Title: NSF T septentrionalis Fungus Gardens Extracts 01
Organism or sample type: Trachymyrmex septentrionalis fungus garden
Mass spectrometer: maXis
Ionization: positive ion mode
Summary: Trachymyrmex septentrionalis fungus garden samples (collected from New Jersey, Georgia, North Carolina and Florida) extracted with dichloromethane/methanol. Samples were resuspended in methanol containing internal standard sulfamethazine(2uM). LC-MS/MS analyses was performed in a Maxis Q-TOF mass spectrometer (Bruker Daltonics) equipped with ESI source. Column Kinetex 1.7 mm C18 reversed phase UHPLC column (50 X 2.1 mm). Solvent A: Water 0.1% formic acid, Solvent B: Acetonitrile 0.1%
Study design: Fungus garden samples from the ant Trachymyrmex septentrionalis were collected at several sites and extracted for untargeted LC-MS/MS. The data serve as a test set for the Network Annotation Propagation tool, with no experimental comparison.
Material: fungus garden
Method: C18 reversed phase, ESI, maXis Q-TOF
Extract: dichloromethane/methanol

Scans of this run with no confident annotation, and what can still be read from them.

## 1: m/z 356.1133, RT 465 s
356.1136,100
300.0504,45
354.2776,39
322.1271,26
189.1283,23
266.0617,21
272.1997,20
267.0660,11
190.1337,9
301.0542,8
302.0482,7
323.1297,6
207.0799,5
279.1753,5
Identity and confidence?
Ion formula probably C20H22NOS2+. This scan alone may not settle the call.

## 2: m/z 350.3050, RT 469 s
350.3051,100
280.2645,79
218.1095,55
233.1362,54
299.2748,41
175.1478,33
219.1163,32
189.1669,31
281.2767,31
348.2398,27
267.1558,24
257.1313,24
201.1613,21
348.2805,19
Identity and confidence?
The ion is C22H40NO2+.

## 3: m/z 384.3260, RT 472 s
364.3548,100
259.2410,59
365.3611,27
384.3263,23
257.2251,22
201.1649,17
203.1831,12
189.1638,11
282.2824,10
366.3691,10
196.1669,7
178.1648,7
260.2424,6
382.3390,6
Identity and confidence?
Ion formula probably C26H42NO+.

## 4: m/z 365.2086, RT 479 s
231.0990,100 C12H16NaO3+
246.1228,65 C13H19NaO3+•
247.1277,21
363.2728,13
229.0988,11
232.1023,7
205.0984,5
218.1070,4
219.1110,4
216.0882,4
258.2278,3
Identity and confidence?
Ion formula probably C22H30NaO3+. This ion alone may not settle the call. Estimated probability 0.80.

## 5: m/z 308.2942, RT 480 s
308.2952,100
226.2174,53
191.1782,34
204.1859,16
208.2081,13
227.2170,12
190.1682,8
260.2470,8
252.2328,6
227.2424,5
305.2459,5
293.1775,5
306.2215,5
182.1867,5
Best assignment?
Ion formula probably C20H38NO+.

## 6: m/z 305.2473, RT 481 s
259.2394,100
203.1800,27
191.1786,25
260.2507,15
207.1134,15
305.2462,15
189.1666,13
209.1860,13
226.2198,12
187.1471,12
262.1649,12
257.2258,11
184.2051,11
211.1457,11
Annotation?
C20H33O2+; most likely C20H32O2 as [M+H]+. No structure assigned.

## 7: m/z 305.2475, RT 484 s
259.2416,100 C19H31+ (loss of CH2O2)
203.1767,40
177.1639,34 C13H21+
290.1764,34
189.1644,28 C14H21+
186.1189,22
260.2422,20
275.1547,16
269.2256,13 C20H29+ (loss of 2 H2O)
291.1821,12
171.0948,10
257.2289,10
206.1157,9
209.1866,8
Best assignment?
C20H33O2+; most likely C20H32O2 as [M+H]+. No structure assigned. Estimated probability 0.77.
Possible structures for C20H32O2 [M+H]+ (probability): 8(14)-Abietenic acid, CC(C)C1C=C2CCC3C(C)(C(=O)O)CCCC3(C)C2CC1: 10% | 8-Abietenic acid, CC(C)C1CCC2=C(CCC3C(C)(C(=O)O)CCCC23C)C1: 5% | CC(C)=CCCC(C)C1CCC(C)=CCC=C(C)C1C(=O)O: 5% | other: 80%

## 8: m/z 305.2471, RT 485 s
259.2421,100 C19H31+ (loss of CH2O2)
203.1799,29 C15H23+
189.1627,27 C14H21+
260.2459,25
177.1639,15 C13H21+
226.2150,14
269.2255,10 C20H29+ (loss of 2 H2O)
290.1757,8
201.1659,7
191.1841,7
190.1636,7
204.1827,6
257.2286,6
173.1345,6
Which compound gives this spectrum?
C20H33O2+; most likely C20H32O2 as [M+H]+. No structure assigned. This scan alone may not settle the call. Estimated probability 0.72.
Possible structures for C20H32O2 [M+H]+ (probability): 8(14)-Abietenic acid, CC(C)C1C=C2CCC3C(C)(C(=O)O)CCCC3(C)C2CC1: 9% | 8-Abietenic acid, CC(C)C1CCC2=C(CCC3C(C)(C(=O)O)CCCC23C)C1: 5% | CC(C)=CCCC(C)C1CCC(C)=CCC=C(C)C1C(=O)O: 4% | other: 82%

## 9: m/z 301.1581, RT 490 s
223.1113,100 C16H15O+ (loss of C6H6)
301.1567,17 C22H21O+ (precursor)
224.1152,17
208.0893,10
194.0720,8
195.0799,6 C14H11O+
181.0645,5 C13H9O+
180.0933,5
178.0767,5
205.0988,5
195.1169,3
209.0926,3
177.0665,3
Identity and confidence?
C22H21O+; most likely C22H20O as [M+H]+. No structure assigned. Estimated probability 0.89.

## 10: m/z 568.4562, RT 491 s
368.3512,100 C23H46NO2+
369.3546,30
311.2938,26 C20H39O2+
568.4558,9 C33H62NO6+ (precursor)
394.3685,6 C25H48NO2+
Identity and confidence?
C33H62NO6+; most likely C33H61NO6 as [M+H]+. No structure assigned. Estimated probability 0.84.
Possible structures for C33H61NO6 [M+H]+ (probability): CCCCCCCCCCCCCCCCCC(=O)OCCN1C(C)(C)CC(OC(=O)CCC(=O)O)CC1(C)C (in silico): 21% | other: 79%

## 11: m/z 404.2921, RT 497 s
237.1510,100 C17H19N+•
249.1270,63
222.1272,42 C16H16N+
404.2878,27 C26H39NNaO+ (precursor)
327.1746,27
402.3348,21
238.1569,18
223.1289,13
208.1100,12 C13H15NNa+
236.1426,12 C17H18N+
402.3061,10
184.1631,8
402.4048,7
212.1073,7 C14H14NO+
Best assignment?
Ion formula probably C26H39NNaO+. This ion alone may not settle the call. Estimated probability 0.88.

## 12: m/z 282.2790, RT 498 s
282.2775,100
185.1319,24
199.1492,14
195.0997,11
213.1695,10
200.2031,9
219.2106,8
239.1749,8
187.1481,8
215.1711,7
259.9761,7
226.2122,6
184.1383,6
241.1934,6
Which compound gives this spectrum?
Ion formula probably C18H36NO+.

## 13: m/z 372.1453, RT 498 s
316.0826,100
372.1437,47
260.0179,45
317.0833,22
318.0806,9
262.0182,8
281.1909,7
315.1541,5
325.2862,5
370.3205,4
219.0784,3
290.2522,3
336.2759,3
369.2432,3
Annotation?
Neutral losses: C4H8 to 316.0826. Tentative formulas, best first: C20H22NO6+ (30% of fragment height). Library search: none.

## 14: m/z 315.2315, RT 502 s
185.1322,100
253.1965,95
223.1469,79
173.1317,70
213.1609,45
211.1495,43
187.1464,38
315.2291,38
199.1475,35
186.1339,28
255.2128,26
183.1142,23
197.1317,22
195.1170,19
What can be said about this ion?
The ion is C21H31O2+. This scan alone may not settle the call.

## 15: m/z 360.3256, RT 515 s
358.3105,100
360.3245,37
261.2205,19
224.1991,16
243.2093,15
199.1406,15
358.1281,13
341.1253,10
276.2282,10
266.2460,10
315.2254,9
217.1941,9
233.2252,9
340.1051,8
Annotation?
Ion formula probably C24H42NO+.

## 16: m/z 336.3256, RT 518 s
336.3253,100 C22H42NO+ (precursor)
254.2468,35 C16H32NO+ (loss of C6H10)
219.2102,15 C16H27+
237.2226,10
212.2391,7
255.2518,6
184.1666,4
238.2228,4
236.2358,3
196.1722,2
177.1642,2 C13H21+
210.1863,2
316.2053,2
252.2327,2 C16H30NO+ (loss of C6H12)
What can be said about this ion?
The ion is C22H42NO+. This scan alone may not settle the call. Estimated probability 0.91.

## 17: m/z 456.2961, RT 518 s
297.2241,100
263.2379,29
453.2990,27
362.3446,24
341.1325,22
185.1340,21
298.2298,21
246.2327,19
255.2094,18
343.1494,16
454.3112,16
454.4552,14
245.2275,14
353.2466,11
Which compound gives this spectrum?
Ion formula probably C24H42NO7+. This scan alone may not settle the call.

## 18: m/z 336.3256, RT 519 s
336.3255,100 C22H42NO+ (precursor)
254.2472,33 C16H32NO+ (loss of C6H10)
219.2103,19 C16H27+
237.2221,12 C16H29O+ (loss of C6H13N)
212.2366,7 C14H30N+
255.2513,6
220.2141,4
236.2373,4 C16H30N+
238.2220,3
198.1852,3 C12H24NO+
196.1708,2
182.1534,2 C11H20NO+
212.2013,2 C13H26NO+
210.1846,2 C13H24NO+
What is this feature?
C22H42NO+; most likely C22H41NO as [M+H]+. No structure assigned. Estimated probability 0.90.

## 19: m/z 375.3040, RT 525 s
249.1627,100 C19H21+
250.1721,96 C19H22+•
375.3033,96 C28H39+ (precursor)
235.1463,56
251.1776,47
209.1311,44
195.1164,37 C15H15+
223.1473,35 C17H19+
211.1477,26 C16H19+
234.1395,26 C18H18+•
236.1526,20
222.1385,18
208.1234,15 C16H16+•
210.1393,14 C16H18+•
Which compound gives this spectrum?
Ion formula probably C28H39+. May be an in-source fragment. Estimated probability 0.76.

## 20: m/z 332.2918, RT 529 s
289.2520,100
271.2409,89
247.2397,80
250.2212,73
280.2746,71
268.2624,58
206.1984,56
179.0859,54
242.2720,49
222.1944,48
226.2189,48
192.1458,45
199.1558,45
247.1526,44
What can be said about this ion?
The ion is C20H39NNaO+. This ion alone may not settle the call.

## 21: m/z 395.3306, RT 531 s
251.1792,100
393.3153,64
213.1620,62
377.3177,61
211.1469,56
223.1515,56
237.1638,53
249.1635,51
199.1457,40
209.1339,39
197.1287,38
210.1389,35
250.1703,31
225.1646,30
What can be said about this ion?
The ion is C28H43O+.

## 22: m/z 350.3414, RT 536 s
350.3412,100 C23H44NO+ (precursor)
268.2641,29 C17H34NO+ (loss of C6H10)
233.2244,12
251.2355,10 C17H31O+ (loss of C6H13N)
226.2536,7 C15H32N+
269.2652,6
198.1867,5
196.1697,3 C12H22NO+
234.2296,3
238.2169,3 C15H28NO+
195.1712,3
330.2236,3
331.2242,2
177.1616,2
What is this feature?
C23H44NO+; most likely C23H43NO as [M+H]+. No structure assigned. Estimated probability 0.82.

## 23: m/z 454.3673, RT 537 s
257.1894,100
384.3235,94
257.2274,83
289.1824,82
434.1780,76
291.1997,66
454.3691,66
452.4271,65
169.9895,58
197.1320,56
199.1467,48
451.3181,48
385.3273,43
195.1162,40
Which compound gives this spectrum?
Ion formula probably C30H48NO2+.

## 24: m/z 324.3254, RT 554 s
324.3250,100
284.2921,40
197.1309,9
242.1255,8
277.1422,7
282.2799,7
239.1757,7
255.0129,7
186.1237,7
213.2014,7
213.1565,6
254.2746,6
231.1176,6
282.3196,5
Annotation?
The ion is C21H42NO+. This scan alone may not settle the call.

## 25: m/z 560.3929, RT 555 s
560.3896,100 C31H55NNaO6+ (precursor)
500.3709,63 C29H51NNaO4+ (loss of C2H4O2)
388.2436,32 C21H35NNaO4+
254.1371,27 C11H21NNaO4+
448.2690,24
236.1258,24 C11H19NNaO3+
501.3741,18
305.1752,11 C18H25O4+
558.3927,10
558.4661,7
449.2669,6
208.1333,6 C12H18NO2+
278.0251,6
498.3601,6
What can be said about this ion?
C31H55NNaO6+; most likely C31H55NO6 as [M+Na]+. No structure assigned. Estimated probability 0.79.

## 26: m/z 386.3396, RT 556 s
386.3420,100 C26H44NO+ (precursor)
271.2418,23 C20H31+
306.2769,16
289.2518,11 C20H33O+ (loss of C6H11N)
304.2631,10 C20H34NO+ (loss of C6H10)
280.2625,10 C18H34NO+
294.2791,8 C19H36NO+ (loss of C7H8)
182.1557,7
222.1872,6
224.2055,5
196.1699,5 C12H22NO+
266.2467,5 C17H32NO+
292.2689,5
205.1937,4
Best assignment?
C26H44NO+; most likely C26H43NO as [M+H]+. No structure assigned. This scan alone may not settle the call. Estimated probability 0.70.

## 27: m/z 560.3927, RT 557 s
560.3932,100 C31H55NNaO6+ (precursor)
236.1284,35 C13H18NO3+
448.2678,27 C23H39NNaO6+
388.2461,25 C21H35NNaO4+
500.3700,21 C29H51NNaO4+ (loss of C2H4O2)
237.1320,15
501.3773,13 C29H52NNaO4+•
558.4470,10
449.2820,10
436.1767,8
245.1452,7
460.3180,6
541.3180,6
308.1049,6
Best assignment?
C31H55NNaO6+; most likely C31H55NO6 as [M+Na]+. No structure assigned. This scan alone may not settle the call. Estimated probability 0.78.

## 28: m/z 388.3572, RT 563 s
388.3563,100 C26H46NO+ (precursor)
306.2789,29 C20H36NO+ (loss of C6H10)
386.3394,10
289.2525,8 C20H33O+ (loss of C6H13N)
271.2437,7
307.2885,3
308.2945,3 C20H38NO+ (loss of C6H8)
266.2462,2
183.1584,2
210.1846,2 C13H24NO+
182.1518,2
294.2776,2 C19H36NO+ (loss of C7H10)
187.1466,2
189.1667,2
Best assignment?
Ion formula probably C26H46NO+. This scan alone may not settle the call. Estimated probability 0.80.

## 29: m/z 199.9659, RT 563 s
166.9859,100 C7H5NS2+•
199.9669,48 C7H6NS3+ (precursor)
168.0023,16
165.9733,12
Which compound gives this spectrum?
C7H6NS3+; most likely C7H5NS3 as [M+H]+. No structure assigned. Estimated probability 0.71.
